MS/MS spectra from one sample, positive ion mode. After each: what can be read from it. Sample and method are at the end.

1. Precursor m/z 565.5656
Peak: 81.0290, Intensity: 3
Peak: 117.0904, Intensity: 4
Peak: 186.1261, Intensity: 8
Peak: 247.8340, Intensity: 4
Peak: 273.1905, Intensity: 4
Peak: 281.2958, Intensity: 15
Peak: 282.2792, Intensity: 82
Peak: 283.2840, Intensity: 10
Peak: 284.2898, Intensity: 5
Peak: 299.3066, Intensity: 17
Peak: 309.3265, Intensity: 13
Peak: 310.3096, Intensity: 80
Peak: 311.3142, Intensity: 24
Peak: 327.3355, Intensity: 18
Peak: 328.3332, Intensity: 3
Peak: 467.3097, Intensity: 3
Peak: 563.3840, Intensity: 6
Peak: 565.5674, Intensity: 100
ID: Likely N-[2-(hexadecanoylamino)ethyl]octadecanamide, CCCCCCCCCCCCCCCCCC(=O)NCCNC(=O)CCCCCCCCCCCCCCC or a close isomer (C36H72N2O2, [M+H]+). RT 8.9 min.

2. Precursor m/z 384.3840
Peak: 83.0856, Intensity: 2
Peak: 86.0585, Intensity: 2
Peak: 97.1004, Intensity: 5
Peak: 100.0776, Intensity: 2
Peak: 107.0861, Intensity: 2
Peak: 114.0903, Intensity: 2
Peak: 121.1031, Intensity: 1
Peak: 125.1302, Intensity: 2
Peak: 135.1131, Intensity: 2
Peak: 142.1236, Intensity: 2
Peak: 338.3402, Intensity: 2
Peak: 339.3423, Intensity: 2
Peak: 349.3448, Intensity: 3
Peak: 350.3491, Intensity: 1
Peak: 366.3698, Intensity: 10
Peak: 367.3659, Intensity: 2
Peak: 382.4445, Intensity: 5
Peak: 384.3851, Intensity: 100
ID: Best ion formula, uncertain: C24H50NO2+. RT 8.9 min.

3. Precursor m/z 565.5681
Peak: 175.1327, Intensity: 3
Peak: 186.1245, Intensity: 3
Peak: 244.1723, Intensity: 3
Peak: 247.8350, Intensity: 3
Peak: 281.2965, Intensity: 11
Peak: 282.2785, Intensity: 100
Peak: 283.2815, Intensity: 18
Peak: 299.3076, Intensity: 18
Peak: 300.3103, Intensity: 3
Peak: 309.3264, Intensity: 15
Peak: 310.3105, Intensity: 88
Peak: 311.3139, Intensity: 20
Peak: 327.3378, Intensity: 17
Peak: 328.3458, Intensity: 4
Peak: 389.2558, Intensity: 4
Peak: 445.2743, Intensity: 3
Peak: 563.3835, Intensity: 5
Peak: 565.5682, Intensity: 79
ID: Likely N-[2-(hexadecanoylamino)ethyl]octadecanamide, CCCCCCCCCCCCCCCCCC(=O)NCCNC(=O)CCCCCCCCCCCCCCC or a close isomer (C36H72N2O2, [M+H]+). RT 8.9 min.
Possible structures for C36H72N2O2 [M+H]+ (probability): 0.72 N-[2-(hexadecanoylamino)ethyl]octadecanamide, CCCCCCCCCCCCCCCCCC(=O)NCCNC(=O)CCCCCCCCCCCCCCC; 0.28 something else
Annotated peaks: 565.5682 C36H73N2O2+ (precursor); 327.3378 C20H43N2O+; 310.3105 C20H40NO+; 309.3264 C20H41N2+; 282.2785 C18H36NO+

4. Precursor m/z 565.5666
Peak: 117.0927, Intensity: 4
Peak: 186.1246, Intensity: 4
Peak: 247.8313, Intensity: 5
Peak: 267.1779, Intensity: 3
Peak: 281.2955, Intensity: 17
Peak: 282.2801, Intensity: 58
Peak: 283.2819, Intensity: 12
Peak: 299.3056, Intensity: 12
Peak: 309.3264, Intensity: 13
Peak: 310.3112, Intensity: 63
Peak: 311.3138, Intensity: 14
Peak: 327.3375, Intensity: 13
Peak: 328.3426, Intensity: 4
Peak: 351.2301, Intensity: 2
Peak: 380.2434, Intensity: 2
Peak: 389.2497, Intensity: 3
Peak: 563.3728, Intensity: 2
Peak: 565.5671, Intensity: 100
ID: Likely N-[2-(hexadecanoylamino)ethyl]octadecanamide, CCCCCCCCCCCCCCCCCC(=O)NCCNC(=O)CCCCCCCCCCCCCCC or a close isomer (C36H72N2O2, [M+H]+). RT 8.9 min.
Possible structures for C36H72N2O2 [M+H]+ (probability): 0.72 N-[2-(hexadecanoylamino)ethyl]octadecanamide, CCCCCCCCCCCCCCCCCC(=O)NCCNC(=O)CCCCCCCCCCCCCCC; 0.28 something else
Annotated peaks: 565.5671 C36H73N2O2+ (precursor); 327.3375 C20H43N2O+; 310.3112 C20H40NO+; 309.3264 C20H41N2+; 299.3056 C18H39N2O+; 282.2801 C18H36NO+; 281.2955 C18H37N2+

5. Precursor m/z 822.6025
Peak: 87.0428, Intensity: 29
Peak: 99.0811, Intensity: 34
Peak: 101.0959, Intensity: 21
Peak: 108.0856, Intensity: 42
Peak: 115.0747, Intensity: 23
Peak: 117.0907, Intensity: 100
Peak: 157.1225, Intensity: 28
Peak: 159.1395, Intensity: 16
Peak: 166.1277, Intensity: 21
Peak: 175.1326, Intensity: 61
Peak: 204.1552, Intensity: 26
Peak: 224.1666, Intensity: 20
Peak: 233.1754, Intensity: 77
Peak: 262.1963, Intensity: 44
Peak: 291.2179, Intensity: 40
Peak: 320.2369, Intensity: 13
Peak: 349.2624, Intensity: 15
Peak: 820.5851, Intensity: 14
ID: Low-mass fragments fit 157.1225 C9H17O2+, 117.0907 C6H13O2+, 101.0959 C6H13O+. RT 8.9 min.

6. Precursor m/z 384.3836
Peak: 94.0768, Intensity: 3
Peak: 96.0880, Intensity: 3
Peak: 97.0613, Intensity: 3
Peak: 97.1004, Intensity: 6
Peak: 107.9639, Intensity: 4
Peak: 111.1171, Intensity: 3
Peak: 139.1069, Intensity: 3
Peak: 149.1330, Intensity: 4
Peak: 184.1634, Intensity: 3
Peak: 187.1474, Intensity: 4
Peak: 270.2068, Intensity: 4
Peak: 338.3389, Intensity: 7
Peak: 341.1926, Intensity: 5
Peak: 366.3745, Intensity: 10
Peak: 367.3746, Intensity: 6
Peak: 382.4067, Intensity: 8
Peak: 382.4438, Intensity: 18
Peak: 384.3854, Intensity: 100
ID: The ion is C24H50NO2+. RT 8.9 min.

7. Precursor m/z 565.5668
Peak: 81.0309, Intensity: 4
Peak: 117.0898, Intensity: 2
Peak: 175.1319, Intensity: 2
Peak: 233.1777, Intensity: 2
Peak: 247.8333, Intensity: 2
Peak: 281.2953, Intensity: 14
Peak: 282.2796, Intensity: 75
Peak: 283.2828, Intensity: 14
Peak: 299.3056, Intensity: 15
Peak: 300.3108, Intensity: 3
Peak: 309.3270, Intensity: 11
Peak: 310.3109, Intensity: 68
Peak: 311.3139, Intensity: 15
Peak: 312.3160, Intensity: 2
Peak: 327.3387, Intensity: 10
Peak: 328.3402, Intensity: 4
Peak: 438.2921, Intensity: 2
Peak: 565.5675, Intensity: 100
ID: Likely N-[2-(hexadecanoylamino)ethyl]octadecanamide, CCCCCCCCCCCCCCCCCC(=O)NCCNC(=O)CCCCCCCCCCCCCCC or a close isomer (C36H72N2O2, [M+H]+). RT 9.0 min.
Possible structures for C36H72N2O2 [M+H]+ (probability): 0.72 N-[2-(hexadecanoylamino)ethyl]octadecanamide, CCCCCCCCCCCCCCCCCC(=O)NCCNC(=O)CCCCCCCCCCCCCCC; 0.28 something else
Annotated peaks: 565.5675 C36H73N2O2+ (precursor); 310.3109 C20H40NO+; 309.3270 C20H41N2+; 299.3056 C18H39N2O+; 282.2796 C18H36NO+; 281.2953 C18H37N2+

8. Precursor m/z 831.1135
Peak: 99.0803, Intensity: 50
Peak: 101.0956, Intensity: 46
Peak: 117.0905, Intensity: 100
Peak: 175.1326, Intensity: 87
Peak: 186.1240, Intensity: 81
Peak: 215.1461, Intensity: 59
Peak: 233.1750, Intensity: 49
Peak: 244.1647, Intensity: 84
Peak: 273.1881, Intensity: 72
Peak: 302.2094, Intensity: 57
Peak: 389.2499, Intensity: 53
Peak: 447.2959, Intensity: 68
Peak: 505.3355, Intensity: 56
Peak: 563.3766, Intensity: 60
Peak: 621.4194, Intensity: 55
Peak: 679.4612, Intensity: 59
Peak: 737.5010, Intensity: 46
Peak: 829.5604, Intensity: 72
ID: Low-mass fragments fit 99.0803 C6H11O+. RT 9.0 min.

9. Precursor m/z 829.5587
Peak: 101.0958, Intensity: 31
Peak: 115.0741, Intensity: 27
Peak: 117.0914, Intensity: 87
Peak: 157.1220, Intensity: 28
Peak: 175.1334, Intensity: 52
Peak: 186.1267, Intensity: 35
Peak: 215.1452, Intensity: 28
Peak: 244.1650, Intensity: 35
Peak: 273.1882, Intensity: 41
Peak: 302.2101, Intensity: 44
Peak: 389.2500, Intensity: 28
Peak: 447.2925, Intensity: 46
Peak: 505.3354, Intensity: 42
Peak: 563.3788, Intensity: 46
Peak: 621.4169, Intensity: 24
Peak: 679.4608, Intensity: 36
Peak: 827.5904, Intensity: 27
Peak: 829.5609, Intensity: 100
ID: Low-mass fragments fit 157.1220 C9H17O2+, 117.0914 C6H13O2+, 101.0958 C6H13O+. RT 9.0 min.

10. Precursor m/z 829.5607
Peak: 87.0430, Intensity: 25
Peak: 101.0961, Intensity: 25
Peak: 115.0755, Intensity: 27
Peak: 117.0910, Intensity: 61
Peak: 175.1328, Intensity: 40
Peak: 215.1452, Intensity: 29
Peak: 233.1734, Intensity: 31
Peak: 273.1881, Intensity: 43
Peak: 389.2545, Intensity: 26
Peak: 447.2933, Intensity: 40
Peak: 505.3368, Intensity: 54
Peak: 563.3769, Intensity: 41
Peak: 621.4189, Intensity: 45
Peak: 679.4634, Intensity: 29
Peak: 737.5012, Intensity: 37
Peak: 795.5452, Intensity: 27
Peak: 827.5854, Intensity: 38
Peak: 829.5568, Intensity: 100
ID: Low-mass fragments fit 117.0910 C6H13O2+, 115.0755 C6H11O2+, 101.0961 C6H13O+. RT 9.0 min.

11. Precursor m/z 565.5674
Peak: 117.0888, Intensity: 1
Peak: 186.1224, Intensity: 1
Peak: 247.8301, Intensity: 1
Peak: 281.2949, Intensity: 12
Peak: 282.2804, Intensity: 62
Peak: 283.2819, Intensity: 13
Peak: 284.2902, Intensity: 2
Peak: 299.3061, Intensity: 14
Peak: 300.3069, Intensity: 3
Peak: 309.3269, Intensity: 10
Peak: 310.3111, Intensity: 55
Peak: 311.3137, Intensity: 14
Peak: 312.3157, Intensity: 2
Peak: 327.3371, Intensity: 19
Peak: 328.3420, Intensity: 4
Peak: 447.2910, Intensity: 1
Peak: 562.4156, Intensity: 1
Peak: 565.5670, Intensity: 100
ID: Likely N-[2-(hexadecanoylamino)ethyl]octadecanamide, CCCCCCCCCCCCCCCCCC(=O)NCCNC(=O)CCCCCCCCCCCCCCC or a close isomer (C36H72N2O2, [M+H]+). Likely class: Fatty Acyls. RT 9.0 min.
Possible structures for C36H72N2O2 [M+H]+ (probability): 0.73 N-[2-(hexadecanoylamino)ethyl]octadecanamide, CCCCCCCCCCCCCCCCCC(=O)NCCNC(=O)CCCCCCCCCCCCCCC; 0.27 something else
Annotated peaks: 565.5670 C36H73N2O2+ (precursor); 327.3371 C20H43N2O+; 310.3111 C20H40NO+; 309.3269 C20H41N2+; 299.3061 C18H39N2O+; 282.2804 C18H36NO+; 281.2949 C18H37N2+

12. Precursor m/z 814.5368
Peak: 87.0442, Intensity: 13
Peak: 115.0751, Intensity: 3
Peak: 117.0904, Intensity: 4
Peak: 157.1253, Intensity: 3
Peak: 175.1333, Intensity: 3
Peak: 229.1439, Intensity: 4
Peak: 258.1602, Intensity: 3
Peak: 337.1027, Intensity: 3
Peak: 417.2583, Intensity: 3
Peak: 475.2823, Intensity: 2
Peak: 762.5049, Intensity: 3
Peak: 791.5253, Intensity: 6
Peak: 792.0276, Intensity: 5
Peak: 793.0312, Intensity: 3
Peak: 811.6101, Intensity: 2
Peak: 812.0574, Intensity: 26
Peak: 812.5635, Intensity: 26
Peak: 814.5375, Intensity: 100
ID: Low-mass fragments fit 115.0751 C6H11O2+, 87.0442 C4H7O2+. RT 9.0 min.

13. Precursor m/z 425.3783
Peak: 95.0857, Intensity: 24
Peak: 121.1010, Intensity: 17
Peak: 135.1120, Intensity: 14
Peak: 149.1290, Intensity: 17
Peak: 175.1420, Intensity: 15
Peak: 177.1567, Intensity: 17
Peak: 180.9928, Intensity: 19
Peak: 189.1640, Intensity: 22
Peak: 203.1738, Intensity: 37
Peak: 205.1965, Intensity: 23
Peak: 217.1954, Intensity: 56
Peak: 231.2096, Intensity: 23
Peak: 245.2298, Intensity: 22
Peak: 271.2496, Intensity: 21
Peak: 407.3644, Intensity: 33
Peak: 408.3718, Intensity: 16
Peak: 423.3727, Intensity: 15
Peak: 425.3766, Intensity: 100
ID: The ion is C30H49O+. RT 9.0 min.

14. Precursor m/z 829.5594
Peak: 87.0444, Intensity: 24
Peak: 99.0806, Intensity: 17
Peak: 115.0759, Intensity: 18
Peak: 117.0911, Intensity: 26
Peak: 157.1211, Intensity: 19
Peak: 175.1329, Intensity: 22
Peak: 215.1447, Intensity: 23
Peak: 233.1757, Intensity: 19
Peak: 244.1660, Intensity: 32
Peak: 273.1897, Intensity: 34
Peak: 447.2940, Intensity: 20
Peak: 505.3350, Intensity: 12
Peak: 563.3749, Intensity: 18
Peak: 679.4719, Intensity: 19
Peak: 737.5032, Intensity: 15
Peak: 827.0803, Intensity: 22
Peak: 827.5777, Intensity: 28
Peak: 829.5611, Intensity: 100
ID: Low-mass fragments fit 117.0911 C6H13O2+, 115.0759 C6H11O2+, 99.0806 C6H11O+, 87.0444 C4H7O2+. RT 9.0 min.

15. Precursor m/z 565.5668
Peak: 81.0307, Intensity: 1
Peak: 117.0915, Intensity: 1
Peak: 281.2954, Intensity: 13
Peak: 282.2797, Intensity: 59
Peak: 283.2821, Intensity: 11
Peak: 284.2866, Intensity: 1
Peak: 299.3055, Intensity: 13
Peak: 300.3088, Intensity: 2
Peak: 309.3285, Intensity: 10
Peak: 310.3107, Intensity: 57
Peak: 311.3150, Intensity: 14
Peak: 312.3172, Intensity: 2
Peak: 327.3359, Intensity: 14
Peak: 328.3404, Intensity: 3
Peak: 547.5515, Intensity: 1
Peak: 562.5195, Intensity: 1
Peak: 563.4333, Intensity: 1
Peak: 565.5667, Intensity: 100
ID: Likely N-[2-(hexadecanoylamino)ethyl]octadecanamide, CCCCCCCCCCCCCCCCCC(=O)NCCNC(=O)CCCCCCCCCCCCCCC or a close isomer (C36H72N2O2, [M+H]+). RT 9.0 min.
Possible structures for C36H72N2O2 [M+H]+ (probability): 0.73 N-[2-(hexadecanoylamino)ethyl]octadecanamide, CCCCCCCCCCCCCCCCCC(=O)NCCNC(=O)CCCCCCCCCCCCCCC; 0.27 something else
Annotated peaks: 565.5667 C36H73N2O2+ (precursor); 310.3107 C20H40NO+; 299.3055 C18H39N2O+; 282.2797 C18H36NO+; 281.2954 C18H37N2+

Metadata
Source: Homo sapiens
MS platform: maXis
Material: feces
Data set: Danone fermentation study
